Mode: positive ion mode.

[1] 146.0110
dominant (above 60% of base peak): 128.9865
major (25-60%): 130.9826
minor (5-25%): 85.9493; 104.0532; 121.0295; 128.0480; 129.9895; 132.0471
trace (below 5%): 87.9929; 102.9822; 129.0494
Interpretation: Likely inorganic or metal-containing ion. Eluted at 48 s.

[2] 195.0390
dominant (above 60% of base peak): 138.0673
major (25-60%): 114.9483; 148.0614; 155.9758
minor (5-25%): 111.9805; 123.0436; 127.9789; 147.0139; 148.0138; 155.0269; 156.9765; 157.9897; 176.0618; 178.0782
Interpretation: Likely inorganic or metal-containing ion. A better scan would help confirm this. Eluted at 33 s.

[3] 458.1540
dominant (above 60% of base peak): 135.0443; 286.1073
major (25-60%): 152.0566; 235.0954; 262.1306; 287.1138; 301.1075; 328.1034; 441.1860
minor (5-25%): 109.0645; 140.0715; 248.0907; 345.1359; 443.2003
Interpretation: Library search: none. No confident formula. Fragments with one fitting formula: 140.0715 C7H10NO2+. Eluted at 148 s.

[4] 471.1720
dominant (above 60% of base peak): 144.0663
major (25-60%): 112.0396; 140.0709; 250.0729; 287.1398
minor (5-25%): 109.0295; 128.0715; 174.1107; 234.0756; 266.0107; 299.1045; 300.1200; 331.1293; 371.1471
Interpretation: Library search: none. No confident formula. Fragments with one fitting formula: 144.0663 C6H10NO3+, 140.0709 C7H10NO2+, 128.0715 C6H10NO2+, 112.0396 C5H6NO2+. Eluted at 157 s.

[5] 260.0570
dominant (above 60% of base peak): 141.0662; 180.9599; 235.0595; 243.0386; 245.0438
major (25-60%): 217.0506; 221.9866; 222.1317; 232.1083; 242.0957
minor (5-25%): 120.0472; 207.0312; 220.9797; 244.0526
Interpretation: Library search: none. No confident formula. Precursor loses HNCO to 217.0506. Eluted at 128 s.

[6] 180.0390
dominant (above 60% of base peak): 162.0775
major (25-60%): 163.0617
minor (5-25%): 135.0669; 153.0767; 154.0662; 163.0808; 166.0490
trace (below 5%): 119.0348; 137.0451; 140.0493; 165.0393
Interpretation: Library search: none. No confident formula. Eluted at 153 s.

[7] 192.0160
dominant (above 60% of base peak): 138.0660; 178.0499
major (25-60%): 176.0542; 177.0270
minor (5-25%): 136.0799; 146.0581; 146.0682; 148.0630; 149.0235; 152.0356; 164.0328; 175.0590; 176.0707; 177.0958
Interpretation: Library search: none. No confident formula. Eluted at 115 s.

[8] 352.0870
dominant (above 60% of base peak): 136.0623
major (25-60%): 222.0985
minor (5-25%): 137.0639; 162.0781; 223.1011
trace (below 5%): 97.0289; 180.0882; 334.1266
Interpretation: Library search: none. Tentative formulas, best first: C17H14N5O2S+ (score 0.41, explains 80%). Fragments with one fitting formula: 136.0623 C5H6N5+. Commonly read as 136.0623 (protonated adenine), though other structures fit. Eluted at 143 s.

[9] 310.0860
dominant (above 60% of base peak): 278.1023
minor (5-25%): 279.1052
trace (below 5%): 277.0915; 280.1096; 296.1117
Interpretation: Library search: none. Tentative formulas, best first: C14H17NO5P+ (score 0.13, explains 43%). Eluted at 145 s.

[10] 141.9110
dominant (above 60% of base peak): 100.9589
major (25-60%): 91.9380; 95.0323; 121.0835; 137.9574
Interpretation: Likely inorganic or metal-containing ion. Eluted at 58 s.

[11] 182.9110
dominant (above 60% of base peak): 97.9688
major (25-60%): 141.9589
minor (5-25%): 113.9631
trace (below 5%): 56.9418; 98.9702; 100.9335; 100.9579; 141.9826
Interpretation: Likely inorganic or metal-containing ion. Eluted at 10 s.

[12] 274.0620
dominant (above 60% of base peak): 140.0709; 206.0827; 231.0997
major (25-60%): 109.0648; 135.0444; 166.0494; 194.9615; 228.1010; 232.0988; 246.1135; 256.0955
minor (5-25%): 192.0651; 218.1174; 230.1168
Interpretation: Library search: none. No confident formula. Eluted at 147 s.

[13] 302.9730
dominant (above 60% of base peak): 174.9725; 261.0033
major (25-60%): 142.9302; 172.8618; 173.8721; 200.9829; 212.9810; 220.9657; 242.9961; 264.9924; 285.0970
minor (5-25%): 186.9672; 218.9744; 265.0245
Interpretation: Likely inorganic or metal-containing ion. Eluted at 61 s.

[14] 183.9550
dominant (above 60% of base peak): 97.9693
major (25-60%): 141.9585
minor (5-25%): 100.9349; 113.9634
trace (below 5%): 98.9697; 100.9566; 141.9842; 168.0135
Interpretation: Likely inorganic or metal-containing ion. Eluted at 89 s.

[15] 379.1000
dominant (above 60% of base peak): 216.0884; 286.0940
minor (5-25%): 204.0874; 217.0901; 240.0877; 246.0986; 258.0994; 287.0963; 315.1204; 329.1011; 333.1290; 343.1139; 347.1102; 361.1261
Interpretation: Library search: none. Tentative formulas, best first: C14H23N2O6S2+ (score 0.44, explains 79%). Eluted at 130 s.

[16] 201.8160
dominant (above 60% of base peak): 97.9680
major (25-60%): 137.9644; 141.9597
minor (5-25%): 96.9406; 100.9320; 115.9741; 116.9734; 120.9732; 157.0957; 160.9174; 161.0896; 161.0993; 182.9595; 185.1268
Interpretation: Likely inorganic or metal-containing ion. Eluted at 10 s.

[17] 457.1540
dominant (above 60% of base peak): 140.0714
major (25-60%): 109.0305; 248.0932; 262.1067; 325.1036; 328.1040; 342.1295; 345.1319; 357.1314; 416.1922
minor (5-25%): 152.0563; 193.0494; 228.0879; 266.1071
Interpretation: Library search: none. No confident formula. Fragments with one fitting formula: 140.0714 C7H10NO2+. Eluted at 131 s.

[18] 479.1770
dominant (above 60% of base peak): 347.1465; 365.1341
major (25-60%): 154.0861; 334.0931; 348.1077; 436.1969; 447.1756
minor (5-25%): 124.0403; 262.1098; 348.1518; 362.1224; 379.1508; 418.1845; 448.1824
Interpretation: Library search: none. No confident formula. Fragments with one fitting formula: 124.0403 C6H6NO2+. Eluted at 143 s.

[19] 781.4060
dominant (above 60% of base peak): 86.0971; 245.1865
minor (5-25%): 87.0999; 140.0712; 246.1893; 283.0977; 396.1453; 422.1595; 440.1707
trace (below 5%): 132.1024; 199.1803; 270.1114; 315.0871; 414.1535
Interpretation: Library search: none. No confident formula. Fragments with one fitting formula: 140.0712 C7H10NO2+, 86.0971 C5H12N+. Commonly read as 86.0971 (leucine or isoleucine immonium), though other structures fit. Eluted at 151 s.

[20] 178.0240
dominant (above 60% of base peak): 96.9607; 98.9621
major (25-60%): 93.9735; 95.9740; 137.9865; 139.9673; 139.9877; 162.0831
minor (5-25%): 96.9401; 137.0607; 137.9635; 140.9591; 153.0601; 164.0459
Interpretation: Likely inorganic or metal-containing ion. Eluted at 74 s.

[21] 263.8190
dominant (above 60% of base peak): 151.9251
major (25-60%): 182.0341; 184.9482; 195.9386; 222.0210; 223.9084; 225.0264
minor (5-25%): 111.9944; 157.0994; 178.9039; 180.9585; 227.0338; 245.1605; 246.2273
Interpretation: Best ion formula, uncertain: C3BrKNO2S2+. Some main peaks are unassigned, so the spectrum may be mixed. Eluted at 11 s.

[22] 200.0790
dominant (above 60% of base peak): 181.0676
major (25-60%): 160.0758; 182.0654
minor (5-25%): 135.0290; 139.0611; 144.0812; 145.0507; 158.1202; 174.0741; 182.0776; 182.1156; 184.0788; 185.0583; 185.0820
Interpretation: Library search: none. No confident formula. Eluted at 156 s.

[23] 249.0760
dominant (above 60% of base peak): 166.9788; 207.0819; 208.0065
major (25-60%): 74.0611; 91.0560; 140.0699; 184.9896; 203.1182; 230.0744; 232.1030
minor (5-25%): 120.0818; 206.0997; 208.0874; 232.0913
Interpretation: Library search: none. No confident formula. Eluted at 131 s.

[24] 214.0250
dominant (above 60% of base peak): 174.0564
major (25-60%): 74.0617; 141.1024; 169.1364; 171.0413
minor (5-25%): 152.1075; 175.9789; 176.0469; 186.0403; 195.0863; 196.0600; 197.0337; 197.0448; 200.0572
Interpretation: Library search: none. No confident formula. Eluted at 113 s.

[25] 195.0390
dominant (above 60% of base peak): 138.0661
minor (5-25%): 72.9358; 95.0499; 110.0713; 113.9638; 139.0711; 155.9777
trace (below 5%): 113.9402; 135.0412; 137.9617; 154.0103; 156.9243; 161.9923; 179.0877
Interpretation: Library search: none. No confident formula. Fragments with one fitting formula: 95.0499 C6H7O+. Eluted at 97 s.

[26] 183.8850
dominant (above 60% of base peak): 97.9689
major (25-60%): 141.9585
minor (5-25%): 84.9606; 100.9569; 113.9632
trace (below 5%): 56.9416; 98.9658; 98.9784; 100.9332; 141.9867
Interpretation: Likely inorganic or metal-containing ion. Eluted at 14 s.

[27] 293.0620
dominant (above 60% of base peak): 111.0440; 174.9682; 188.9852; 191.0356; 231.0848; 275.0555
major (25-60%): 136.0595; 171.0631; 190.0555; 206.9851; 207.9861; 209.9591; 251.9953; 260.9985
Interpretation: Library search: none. No confident formula. Eluted at 62 s.

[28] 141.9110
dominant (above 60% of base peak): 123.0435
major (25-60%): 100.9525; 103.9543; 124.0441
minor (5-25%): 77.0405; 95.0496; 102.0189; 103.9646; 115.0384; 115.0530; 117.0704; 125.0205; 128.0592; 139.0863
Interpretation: Likely inorganic or metal-containing ion. A better scan would help confirm this. Eluted at 132 s.

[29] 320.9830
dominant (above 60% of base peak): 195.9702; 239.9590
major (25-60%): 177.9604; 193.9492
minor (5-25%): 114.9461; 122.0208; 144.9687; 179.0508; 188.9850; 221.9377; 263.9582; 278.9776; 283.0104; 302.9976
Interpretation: Likely inorganic or metal-containing ion. Eluted at 49 s.

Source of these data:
Sample origin: Lecanicillium psalliotae
Instrument: Xevo TQ MS
Medium: brown rice
Strain: H35
Dataset: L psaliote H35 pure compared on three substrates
Tags: Hyperparasite fungi
